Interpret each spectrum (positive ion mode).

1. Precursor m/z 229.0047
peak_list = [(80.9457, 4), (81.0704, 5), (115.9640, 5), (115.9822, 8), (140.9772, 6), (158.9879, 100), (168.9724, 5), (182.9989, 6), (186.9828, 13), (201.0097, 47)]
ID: Precursor loses CO to 201.0097. Eluted at 102 s.

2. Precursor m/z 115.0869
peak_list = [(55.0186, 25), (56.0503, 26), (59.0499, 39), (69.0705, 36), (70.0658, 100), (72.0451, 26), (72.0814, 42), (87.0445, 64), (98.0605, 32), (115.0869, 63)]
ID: Precursor loses NH3 to 98.0605, HNCO to 72.0814, CH3NO to 70.0658. Low-mass fragments fit 98.0605 C5H8NO+, 72.0814 C4H10N+, 72.0451 C3H6NO+, 70.0658 C4H8N+, 69.0705 C5H9+, 59.0499 C3H7O+, 56.0503 C3H6N+, 55.0186 C3H3O+. Possible markers: 70.0658 (proline immonium). Eluted at 102 s.

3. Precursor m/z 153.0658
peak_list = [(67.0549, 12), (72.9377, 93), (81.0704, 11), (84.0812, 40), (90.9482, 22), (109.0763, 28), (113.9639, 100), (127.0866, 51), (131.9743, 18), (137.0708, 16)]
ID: Ion formula probably C7H9N2O2+. Much of the strong signal is not assigned to this ion. Eluted at 103 s.

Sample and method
Mass spectrometer: Q Exactive Plus
Study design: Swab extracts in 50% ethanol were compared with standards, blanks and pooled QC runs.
Run details: method: positive mode, Q Exactive Plus; run type: standard; material: carnitine standard
Project: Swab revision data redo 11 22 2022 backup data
Keywords: mass spectrometry, Carnitine, Cyclobenzaprine, Hydroxybupropion, Phenylacetyl L-glutamine
MassIVE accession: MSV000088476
